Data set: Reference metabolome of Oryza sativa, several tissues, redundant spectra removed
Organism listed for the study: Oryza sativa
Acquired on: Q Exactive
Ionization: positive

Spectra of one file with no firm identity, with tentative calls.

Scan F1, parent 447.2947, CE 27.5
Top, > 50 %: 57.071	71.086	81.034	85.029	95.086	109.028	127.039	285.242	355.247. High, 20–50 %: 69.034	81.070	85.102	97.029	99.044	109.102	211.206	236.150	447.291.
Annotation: Tentative composition C23H43O8+.
Peak formulas, by exact mass: 447.291: precursor | 355.247: C20H35O5+ (loss of C3H8O3) | 285.242: C17H33O3+ (loss of C6H10O5) | 211.206: C14H27O+ | 127.039: C6H7O3+ | 109.102: C8H13+ | 109.028: C6H5O2+ | 99.044: C5H7O2+ | 97.029: C5H5O2+ | 95.086: C7H11+ | 85.102: C6H13+ | 85.029: C4H5O2+ | 81.070: C6H9+ | 81.034: C5H5O+ | 71.086: C5H11+ | 69.034: C4H5O+ | 57.071: C4H9+

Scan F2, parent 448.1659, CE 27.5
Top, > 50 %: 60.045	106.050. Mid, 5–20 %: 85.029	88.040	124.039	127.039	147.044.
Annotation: Low-mass fragments fit 127.039 C6H7O3+, 124.039 C6H6NO2+, 106.050 C3H8NO3+, 88.040 C3H6NO2+, 85.029 C4H5O2+.

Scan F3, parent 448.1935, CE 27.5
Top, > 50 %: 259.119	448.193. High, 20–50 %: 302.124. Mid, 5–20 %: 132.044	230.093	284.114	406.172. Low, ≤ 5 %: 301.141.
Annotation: [M+H]+ of C19H25N7O6; best candidate, uncertain: NC1=NC2NCC(CNc3ccc(C(=O)NC(CCC(=O)O)C(=O)O)cc3)NC2C(=O)N1. Likely class: Carboxylic acids and derivatives.
Peak formulas, by exact mass: 448.193: precursor | 406.172: C18H24N5O6+ (loss of CH2N2) | 302.124: C14H16N5O3+ (loss of C5H10N2O3) | 230.093: C12H12N3O2+ | 132.044: C8H6NO+
Structure candidates for C19H25N7O6 [M+H]+, most likely first: 60% NC1=NC2NCC(CNc3ccc(C(=O)NC(CCC(=O)O)C(=O)O)cc3)NC2C(=O)N1 | 40% not listed

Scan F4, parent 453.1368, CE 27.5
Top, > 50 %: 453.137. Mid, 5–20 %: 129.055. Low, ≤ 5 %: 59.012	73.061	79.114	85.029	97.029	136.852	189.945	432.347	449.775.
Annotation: Low-mass fragments fit 129.055 C6H9O3+, 97.029 C5H5O2+, 85.029 C4H5O2+. Ranked ion formulas (unconfirmed): C21H25O11+ 0.11.

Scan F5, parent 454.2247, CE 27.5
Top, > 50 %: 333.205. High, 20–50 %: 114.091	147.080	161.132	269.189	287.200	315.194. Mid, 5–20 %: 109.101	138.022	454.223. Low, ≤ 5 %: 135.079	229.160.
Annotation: Tentative composition C23H36NO6S+.
Peak formulas, by exact mass: 454.223: precursor | 333.205: C20H29O4+ (loss of C3H7NO2S) | 315.194: C20H27O3+ (loss of C3H9NO3S) | 287.200: C19H27O2+ (loss of C4H9NO4S) | 269.189: C19H25O+ (loss of C4H11NO5S) | 229.160: C16H21O+ | 161.132: C12H17+ | 147.080: C10H11O+ | 138.022: C3H8NO3S+ | 114.091: C6H12NO+ | 109.101: C8H13+

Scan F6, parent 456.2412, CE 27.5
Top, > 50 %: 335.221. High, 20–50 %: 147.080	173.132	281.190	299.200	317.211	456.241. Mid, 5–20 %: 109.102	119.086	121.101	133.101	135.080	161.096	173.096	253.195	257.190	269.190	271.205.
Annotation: Tentative composition C23H38NO6S+.
Peak formulas, by exact mass: 456.241: precursor | 335.221: C20H31O4+ (loss of C3H7NO2S) | 317.211: C20H29O3+ (loss of C3H9NO3S) | 299.200: C20H27O2+ (loss of C3H11NO4S) | 281.190: C20H25O+ (loss of C3H13NO5S) | 271.205: C19H27O+ (loss of C4H11NO5S) | 269.190: C19H25O+ (loss of C4H13NO5S) | 257.190: C18H25O+ (loss of C5H13NO5S) | 253.195: C19H25+ | 173.132: C13H17+ | 173.096: C12H13O+ | 161.096: C11H13O+ | 147.080: C10H11O+ | 135.080: C9H11O+ | 133.101: C10H13+ | 121.101: C9H13+ | 119.086: C9H11+ | 109.102: C8H13+

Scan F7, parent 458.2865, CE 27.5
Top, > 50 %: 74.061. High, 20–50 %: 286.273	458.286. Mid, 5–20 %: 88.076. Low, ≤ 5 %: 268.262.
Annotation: Ranked ion formulas (unconfirmed): C20H45NO8P+ 0.73; C22H40N3O7+ 0.19. The first would be C20H44NO8P as [M+H]+. Under C20H45NO8P+: main product ions: 286.273 C17H36NO2+, 88.076 C4H10NO+, 74.061 C3H8NO+.

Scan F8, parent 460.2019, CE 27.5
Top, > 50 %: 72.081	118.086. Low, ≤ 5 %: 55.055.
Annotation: Low-mass fragments fit 118.086 C5H12NO2+, 72.081 C4H10N+. Ranked ion formulas (unconfirmed): C17H34NO13+ 0.75; C30H26N3O2+ 0.23.
